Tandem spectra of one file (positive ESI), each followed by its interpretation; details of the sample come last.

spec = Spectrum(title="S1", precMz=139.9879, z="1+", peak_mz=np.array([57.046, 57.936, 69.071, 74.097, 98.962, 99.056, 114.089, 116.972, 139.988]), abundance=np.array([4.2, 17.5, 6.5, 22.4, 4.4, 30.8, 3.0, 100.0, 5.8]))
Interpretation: Unknown. tR 6.6 min.

spec = Spectrum(title="S2", precMz=626.4637, z="1+", peak_mz=np.array([57.071, 71.087, 81.071, 93.071, 95.086, 107.086, 377.962, 384.340, 397.348, 412.371]), abundance=np.array([9.8, 10.7, 33.1, 10.9, 43.7, 10.1, 17.0, 20.4, 62.7, 100.0]), annotation=["C4H9+", "C5H11+", "C6H9+", "C7H9+", "C7H11+", "C8H11+", "", "C27H44O+•", "", "C29H48O+•"])
Interpretation: Best ion formula, uncertain: C35H64NO8+. Confidence 0.67. tR 6.6 min.

spec = Spectrum(title="S3", precMz=643.3957, z="1+", peak_mz=np.array([123.044, 125.060, 154.086, 170.081, 206.081, 234.076, 248.092, 341.150, 590.452, 643.396]), abundance=np.array([100.0, 32.0, 39.8, 99.1, 56.6, 30.6, 30.8, 33.9, 35.7, 52.5]), annotation=["C7H7O2+", "C7H9O2+", "C8H12NO2+", "C8H12NO3+", "C11H12NO3+", "C12H12NO4+", "C13H14NO4+", "C19H21N2O4+", "", "C36H55N2O8+ (precursor)"])
Interpretation: Best ion formula, uncertain: C36H55N2O8+. Confidence 0.64. tR 7.0 min.

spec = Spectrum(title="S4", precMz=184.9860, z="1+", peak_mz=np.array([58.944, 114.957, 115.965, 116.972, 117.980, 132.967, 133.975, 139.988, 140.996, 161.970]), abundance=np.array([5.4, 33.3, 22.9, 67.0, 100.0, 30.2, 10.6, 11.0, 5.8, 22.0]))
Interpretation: Reads as inorganic or metal-containing ion. Confidence 0.80. tR 6.2 min.

spec = Spectrum(title="S5", precMz=381.3523, z="1+", peak_mz=np.array([81.071, 95.086, 97.102, 105.070, 107.086, 133.101, 145.102, 147.117, 159.117, 381.352]), abundance=np.array([47.3, 28.4, 14.0, 14.0, 13.6, 29.0, 31.2, 18.8, 32.8, 100.0]), annotation=["C6H9+", "C7H11+", "C7H13+", "C8H9+", "C8H11+", "C10H13+", "C11H13+", "C11H15+", "C12H15+", "C28H45+ (precursor)"])
Interpretation: Likely formula C28H48O2 ([M+H-2H2O]+, ion C28H45+). Likely class: Steroids and steroid derivatives. Confidence 0.82. tR 6.2 min.

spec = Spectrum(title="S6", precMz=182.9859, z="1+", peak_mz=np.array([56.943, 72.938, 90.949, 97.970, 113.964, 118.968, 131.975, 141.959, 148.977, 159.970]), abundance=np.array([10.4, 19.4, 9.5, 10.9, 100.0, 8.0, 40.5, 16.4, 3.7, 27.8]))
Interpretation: Reads as inorganic or metal-containing ion. Confidence 0.80. tR 7.0 min.

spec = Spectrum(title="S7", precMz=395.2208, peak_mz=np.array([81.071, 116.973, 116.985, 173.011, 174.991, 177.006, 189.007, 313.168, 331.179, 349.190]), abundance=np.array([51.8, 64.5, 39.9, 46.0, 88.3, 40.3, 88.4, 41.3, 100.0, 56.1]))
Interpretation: By mass alone: 81.071 C6H9+. tR 6.4 min.

spec = Spectrum(title="S8", precMz=395.3672, z="1+", peak_mz=np.array([69.071, 81.071, 95.086, 105.070, 109.102, 133.101, 145.101, 147.117, 159.117, 395.368]), abundance=np.array([14.8, 39.2, 20.8, 12.0, 14.4, 22.4, 31.5, 17.2, 25.8, 100.0]), annotation=["C5H9+", "C6H9+", "C7H11+", "C8H9+", "C8H13+", "C10H13+", "C11H13+", "C11H15+", "C12H15+", "C29H47+ (precursor)"])
Interpretation: Likely formula C29H50O2 ([M+H-2H2O]+, ion C29H47+). Likely class: Steroids and steroid derivatives. Confidence 0.86. tR 6.5 min.

spec = Spectrum(title="S9", precMz=338.3418, z="1+", peak_mz=np.array([55.055, 57.071, 69.071, 71.087, 81.071, 83.086, 95.086, 97.102, 321.316, 338.342]), abundance=np.array([15.3, 22.1, 45.4, 17.5, 18.1, 43.1, 18.0, 38.5, 18.5, 100.0]), annotation=["C4H7+", "C4H9+", "C5H9+", "C5H11+", "C6H9+", "C6H11+", "C7H11+", "C7H13+", "C22H41O+ (loss of NH3)", "C22H44NO+ (precursor)"])
Interpretation: Likely formula C22H43NO ([M+H]+, ion C22H44NO+). Likely class: Fatty Acyls. Confidence 0.92. tR 7.0 min.

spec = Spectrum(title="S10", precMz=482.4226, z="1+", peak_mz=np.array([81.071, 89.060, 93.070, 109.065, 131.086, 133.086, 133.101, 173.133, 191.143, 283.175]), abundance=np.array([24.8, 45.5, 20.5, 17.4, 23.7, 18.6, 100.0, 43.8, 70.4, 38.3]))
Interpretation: By mass alone: 133.101 C10H13+, 131.086 C10H11+, 93.070 C7H9+, 89.060 C4H9O2+, 81.071 C6H9+. Commonly read as 89.060 (polyethylene glycol unit), though other structures fit. tR 7.1 min.

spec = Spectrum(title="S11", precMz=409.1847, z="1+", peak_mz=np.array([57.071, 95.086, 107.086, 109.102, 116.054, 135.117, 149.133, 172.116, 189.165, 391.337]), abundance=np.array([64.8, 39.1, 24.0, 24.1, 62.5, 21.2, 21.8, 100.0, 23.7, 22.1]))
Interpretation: By mass alone: 149.133 C11H17+, 135.117 C10H15+, 109.102 C8H13+, 107.086 C8H11+, 95.086 C7H11+, 57.071 C4H9+. tR 6.7 min.

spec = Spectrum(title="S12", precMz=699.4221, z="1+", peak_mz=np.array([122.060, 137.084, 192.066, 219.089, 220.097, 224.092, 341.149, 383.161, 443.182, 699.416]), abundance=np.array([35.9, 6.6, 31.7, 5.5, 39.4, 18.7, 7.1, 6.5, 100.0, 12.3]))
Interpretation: Tentative formulas, best first: C39H59N2O9+ (score 0.16, explains 97%). tR 6.7 min.

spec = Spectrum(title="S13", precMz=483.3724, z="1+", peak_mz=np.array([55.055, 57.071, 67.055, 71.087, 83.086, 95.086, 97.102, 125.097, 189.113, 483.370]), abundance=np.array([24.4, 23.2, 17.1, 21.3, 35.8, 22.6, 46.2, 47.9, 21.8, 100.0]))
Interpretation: By mass alone: 97.102 C7H13+, 95.086 C7H11+, 83.086 C6H11+, 71.087 C5H11+, 67.055 C5H7+, 57.071 C4H9+, 55.055 C4H7+. tR 6.5 min.

spec = Spectrum(title="S14", precMz=405.3519, z="1+", peak_mz=np.array([95.086, 107.086, 109.101, 119.086, 121.102, 133.102, 161.133, 175.148, 269.226, 405.352]), abundance=np.array([17.5, 12.9, 14.5, 13.9, 14.0, 14.4, 34.5, 12.2, 15.6, 100.0]), annotation=["C7H11+", "C8H11+", "C8H13+", "C9H11+", "", "C10H13+", "C12H17+", "C13H19+", "C20H29+ (loss of C10H16)", "C30H45+ (precursor)"])
Interpretation: Best ion formula, uncertain: C30H45+. May be an in-source fragment. Confidence 0.89. tR 7.1 min.

spec = Spectrum(title="S15", precMz=546.4523, z="1+", peak_mz=np.array([95.086, 109.102, 121.102, 189.164, 191.180, 217.159, 405.352, 423.363, 465.373, 483.384]), abundance=np.array([20.7, 18.9, 15.8, 18.9, 24.0, 22.5, 97.4, 100.0, 57.8, 15.1]), annotation=["C7H11+", "C8H13+", "", "C14H21+", "C14H23+", "C15H21O+", "", "", "C32H49O2+ (loss of C2H11NO2)", "C32H51O3+ (loss of C2H9NO)"])
Interpretation: Likely formula C34H56O4 ([M+NH4]+, ion C34H60NO4+). Confidence 0.85. tR 7.2 min.

spec = Spectrum(title="S16", precMz=411.3612, z="1+", peak_mz=np.array([69.071, 81.070, 95.086, 145.101, 147.117, 157.101, 159.117, 175.111, 393.350, 411.361]), abundance=np.array([21.0, 20.6, 30.3, 20.1, 19.1, 20.4, 18.3, 27.6, 32.0, 100.0]), annotation=["C5H9+", "C6H9+", "C7H11+", "C11H13+", "C11H15+", "C12H13+", "C12H15+", "C12H15O+", "", "C29H47O+ (precursor)"])
Interpretation: The ion is C29H47O+. Likely class: Steroids and steroid derivatives. Confidence 1.00. tR 7.3 min.

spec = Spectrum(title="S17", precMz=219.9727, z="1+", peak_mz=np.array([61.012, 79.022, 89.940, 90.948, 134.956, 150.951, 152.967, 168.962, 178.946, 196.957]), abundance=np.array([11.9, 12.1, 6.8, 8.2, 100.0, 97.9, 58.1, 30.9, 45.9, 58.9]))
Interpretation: Reads as inorganic or metal-containing ion. Confidence 0.80. tR 7.1 min.

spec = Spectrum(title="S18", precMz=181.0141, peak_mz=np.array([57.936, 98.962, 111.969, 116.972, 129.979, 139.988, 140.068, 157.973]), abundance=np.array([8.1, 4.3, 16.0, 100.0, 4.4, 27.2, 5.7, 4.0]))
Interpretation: Reads as inorganic or metal-containing ion. Confidence 0.80. tR 6.7 min.

spec = Spectrum(title="S19", precMz=408.3692, z="1+", peak_mz=np.array([57.071, 71.086, 81.071, 85.102, 89.061, 95.086, 109.102, 133.086, 195.123, 391.343]), abundance=np.array([21.0, 21.2, 5.1, 17.1, 100.0, 12.4, 8.0, 26.7, 50.3, 60.4]), annotation=["C4H9+", "C5H11+", "C6H9+", "C6H13+", "", "C7H11+", "C8H13+", "", "C8H19O5+", "C22H47O5+ (loss of NH3)"])
Interpretation: [M+NH4]+ of C22H46O5; a weak lead is 2-[2-[2-(2-tetradecoxyethoxy)ethoxy]ethoxy]ethanol, CCCCCCCCCCCCCCOCCOCCOCCOCCO or something close to it. Likely class: Organooxygen compounds. Confidence 0.68. tR 6.2 min.
Ranked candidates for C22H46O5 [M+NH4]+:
  2-[2-[2-(2-tetradecoxyethoxy)ethoxy]ethoxy]ethanol, CCCCCCCCCCCCCCOCCOCCOCCOCCO, p=0.68
  other, p=0.32

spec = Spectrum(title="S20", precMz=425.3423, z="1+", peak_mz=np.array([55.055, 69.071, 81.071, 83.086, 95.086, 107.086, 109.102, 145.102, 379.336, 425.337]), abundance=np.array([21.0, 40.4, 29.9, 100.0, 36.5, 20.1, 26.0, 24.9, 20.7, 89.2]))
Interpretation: Mass differences fit CH2O2 to 379.336. Tentative formulas, best first: C29H45O2+ (score 0.89, explains 96%). If C29H45O2+: peaks explained: 379.336 C28H43+, 145.102 C11H13+, 109.102 C8H13+, 107.086 C8H11+, 95.086 C7H11+, 83.086 C6H11+, 81.071 C6H9+, 69.071 C5H9+, 55.055 C4H7+. tR 6.8 min.

spec = Spectrum(title="S21", precMz=393.3535, z="1+", peak_mz=np.array([69.071, 81.070, 83.086, 95.086, 127.039, 145.102, 157.101, 159.117, 171.117, 393.352]), abundance=np.array([12.9, 13.8, 9.8, 8.8, 17.5, 9.2, 27.0, 33.4, 9.2, 100.0]), annotation=["C5H9+", "C6H9+", "C6H11+", "C7H11+", "", "C11H13+", "C12H13+", "C12H15+", "C13H15+", "C29H45+ (precursor)"])
Interpretation: Best ion formula, uncertain: C29H45+. This ion alone may not settle the call. Confidence 0.84. tR 7.3 min.

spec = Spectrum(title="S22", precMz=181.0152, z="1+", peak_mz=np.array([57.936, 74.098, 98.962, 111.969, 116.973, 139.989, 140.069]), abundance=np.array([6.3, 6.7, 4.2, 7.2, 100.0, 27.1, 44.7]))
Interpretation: Reads as inorganic or metal-containing ion. Confidence 0.80. tR 6.4 min.

spec = Spectrum(title="S23", precMz=518.4052, z="1+", peak_mz=np.array([57.071, 71.086, 83.086, 97.102, 125.096, 189.112, 227.128, 245.139, 313.274, 483.368]), abundance=np.array([15.1, 12.4, 18.2, 40.3, 54.5, 35.4, 85.1, 51.3, 45.6, 100.0]), annotation=["C4H9+", "C5H11+", "C6H11+", "C7H13+", "C8H13O+", "C9H17O4+", "C12H19O4+", "C12H21O5+", "C19H37O3+", "C28H51O6+ (loss of H2O + NH3)"])
Interpretation: Best ion formula, uncertain: C28H56NO7+. tR 6.5 min.

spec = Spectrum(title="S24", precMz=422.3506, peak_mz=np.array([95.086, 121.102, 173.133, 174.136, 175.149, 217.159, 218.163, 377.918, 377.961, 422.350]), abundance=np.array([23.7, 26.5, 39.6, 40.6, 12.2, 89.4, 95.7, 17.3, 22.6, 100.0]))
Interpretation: Best ion formula, uncertain: C30H45O+. What was isolated is the M+1 isotope of that ion. Confidence 0.89. tR 7.2 min.

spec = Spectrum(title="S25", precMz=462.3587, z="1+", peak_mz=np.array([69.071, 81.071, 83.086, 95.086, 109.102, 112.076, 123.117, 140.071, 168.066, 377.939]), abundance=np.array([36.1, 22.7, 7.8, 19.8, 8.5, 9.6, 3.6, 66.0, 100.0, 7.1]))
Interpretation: By mass alone: 109.102 C8H13+, 95.086 C7H11+, 83.086 C6H11+, 81.071 C6H9+, 69.071 C5H9+. tR 6.6 min.

spec = Spectrum(title="S26", precMz=429.3727, z="1+", peak_mz=np.array([57.071, 69.071, 71.086, 81.071, 95.086, 107.086, 133.101, 393.352, 411.362, 429.374]), abundance=np.array([17.2, 22.2, 16.3, 17.6, 31.9, 15.0, 16.8, 14.2, 45.1, 100.0]), annotation=["C4H9+", "C5H9+", "C5H11+", "C6H9+", "C7H11+", "C8H11+", "C10H13+", "C29H45+ (loss of 2 H2O)", "C29H47O+ (loss of H2O)", "C29H49O2+ (precursor)"])
Interpretation: [M+H]+ of C29H48O2; a weak lead is CCC(CCC(C)C1CCC2C3C(=O)C=C4CC(O)CCC4(C)C3CCC12C)C(C)C or something close to it. Likely class: Steroids and steroid derivatives. Confidence 0.51. tR 6.5 min.
Ranked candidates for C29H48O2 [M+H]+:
  CCC(CCC(C)C1CCC2C3C(=O)C=C4CC(O)CCC4(C)C3CCC12C)C(C)C, p=0.28
  Stigmastane-3,6-dione, CCC(CCC(C)C1CCC2C3CC(=O)C4CC(=O)CCC4(C)C3CCC12C)C(C)C, p=0.08
  CCC(CCC(C)C1CCC2C3C(C=O)=C4CC(O)CCC4(C)C3CCC12C)C(C)C, p=0.04
  CCC(CCC(C)C1CCC2C3C(=O)C(=O)C4CCCCC4(C)C3CCC12C)C(C)C, p=0.03
  other, p=0.57

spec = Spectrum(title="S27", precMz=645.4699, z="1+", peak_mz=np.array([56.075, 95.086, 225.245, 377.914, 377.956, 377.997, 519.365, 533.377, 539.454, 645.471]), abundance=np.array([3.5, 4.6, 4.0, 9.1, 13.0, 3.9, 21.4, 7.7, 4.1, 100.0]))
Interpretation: Best ion formula, uncertain: C37H66NaO7+. This scan alone may not settle the call. tR 7.3 min.

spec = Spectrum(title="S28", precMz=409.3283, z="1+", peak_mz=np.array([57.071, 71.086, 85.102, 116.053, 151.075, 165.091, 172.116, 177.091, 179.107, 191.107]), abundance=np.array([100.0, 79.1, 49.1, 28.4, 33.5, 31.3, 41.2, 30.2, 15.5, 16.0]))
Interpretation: By mass alone: 85.102 C6H13+, 71.086 C5H11+, 57.071 C4H9+. tR 6.6 min.

spec = Spectrum(title="S29", precMz=429.3715, z="1+", peak_mz=np.array([69.071, 81.070, 95.086, 145.101, 147.117, 157.101, 159.117, 393.350, 411.361, 429.372]), abundance=np.array([32.0, 33.2, 38.6, 26.3, 27.2, 31.0, 31.9, 45.5, 100.0, 66.0]), annotation=["C5H9+", "C6H9+", "C7H11+", "C11H13+", "C11H15+", "C12H13+", "C12H15+", "", "C29H47O+ (loss of H2O)", "C29H49O2+ (precursor)"])
Interpretation: Likely formula C29H48O2 ([M+H]+, ion C29H49O2+). Likely class: Steroids and steroid derivatives. Confidence 0.73. tR 7.3 min.
Ranked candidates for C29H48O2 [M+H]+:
  6alpha-hydroxystigmast-4-en-3-one, CCC(CCC(C)C1CCC2C3CC(O)C4=CC(=O)CCC4(C)C3CCC12C)C(C)C, p=0.06
  CCC(CCC(C)C1CCC2C3C(=O)C=C4CC(O)CCC4(C)C3CCC12C)C(C)C, p=0.06
  other, p=0.88

spec = Spectrum(title="S30", precMz=381.3519, z="1+", peak_mz=np.array([69.071, 81.071, 95.086, 105.070, 109.102, 133.101, 145.101, 147.117, 159.117, 381.352]), abundance=np.array([13.5, 33.3, 24.9, 14.6, 14.2, 24.9, 37.4, 20.5, 35.2, 100.0]), annotation=["C5H9+", "C6H9+", "C7H11+", "C8H9+", "C8H13+", "C10H13+", "C11H13+", "C11H15+", "C12H15+", "C28H45+ (precursor)"])
Interpretation: Likely formula C28H48O2 ([M+H-2H2O]+, ion C28H45+). Likely class: Steroids and steroid derivatives. Confidence 0.83. tR 6.9 min.
Ranked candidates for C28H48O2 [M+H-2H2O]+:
  CC(C)C(C)CCC(C)C1CCC2C3C(O)C=C4CC(O)CCC4(C)C3CCC12C, p=0.10
  other, p=0.90

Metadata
Organism: Tabernaemontana coffeoides
Mass spectrometer: Q Exactive
Material: leaves
Method: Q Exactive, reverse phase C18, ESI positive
Extract: ethyl acetate (100%)
Study: sdiv ecometabolomics toydataset
